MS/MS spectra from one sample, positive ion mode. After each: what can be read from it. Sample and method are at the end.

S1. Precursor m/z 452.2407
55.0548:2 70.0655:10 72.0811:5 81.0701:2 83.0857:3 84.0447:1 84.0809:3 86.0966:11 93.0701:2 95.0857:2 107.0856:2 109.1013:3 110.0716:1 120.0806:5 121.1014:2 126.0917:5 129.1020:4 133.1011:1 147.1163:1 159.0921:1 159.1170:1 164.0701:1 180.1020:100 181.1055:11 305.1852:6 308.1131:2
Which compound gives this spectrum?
Fragments with one fitting formula: 86.0966 C5H12N+, 72.0811 C4H10N+, 70.0655 C4H8N+. Retention 2.8 min.

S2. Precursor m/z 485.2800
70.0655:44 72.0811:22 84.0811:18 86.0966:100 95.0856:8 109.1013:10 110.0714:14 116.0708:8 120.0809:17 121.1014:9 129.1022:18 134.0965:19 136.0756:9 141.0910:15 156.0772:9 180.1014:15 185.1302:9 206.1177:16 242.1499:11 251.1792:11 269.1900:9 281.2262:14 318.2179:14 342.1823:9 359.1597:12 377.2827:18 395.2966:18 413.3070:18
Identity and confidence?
Fragments with one fitting formula: 134.0965 C9H12N+, 121.1014 C9H13+, 120.0809 C8H10N+, 116.0708 C5H10NO2+, 109.1013 C8H13+, 95.0856 C7H11+, 86.0966 C5H12N+, 84.0811 C5H10N+, 72.0811 C4H10N+, 70.0655 C4H8N+. Retention 2.8 min.

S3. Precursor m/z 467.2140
69.0703:9[C5H9+] 70.0655:22[C4H8N+] 72.0810:13[C4H10N+] 81.0701:16[C6H9+] 86.0965:38[C5H12N+] 99.0806:10[C6H11O+] 107.0855:11[C8H11+] 109.1012:16[C8H13+] 110.0714:12 120.0812:15[C8H10N+] 123.0806:10[C8H11O+] 133.1013:8[C10H13+] 141.0907:16[C8H13O2+] 145.1014:12[C11H13+] 156.0770:13 157.1016:8[C12H13+] 159.1173:11[C12H15+] 187.1454:9 213.1642:9[C16H21+] 251.1798:11[C19H23+] 281.2260:8 299.2367:10 377.2849:16 395.2950:33 396.2988:9 413.3059:33 414.3094:11 467.2156:100[precursor]
Which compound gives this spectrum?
[M+Na]+ of C24H32N2O6; best candidate, uncertain: JBIR-94, COc1cc(CCC(=O)NCCCCNC(=O)CCc2ccc(O)c(OC)c2)ccc1O. Class: Phenols. Another ion of the same compound would help confirm this. Estimated probability 0.56. Retention 2.9 min.

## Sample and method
Species: Rattus norvegicus
Instrument: Q Exactive
This injection: material: feces
Project: ONR RatStudy
Tags: Sleep Deprivation
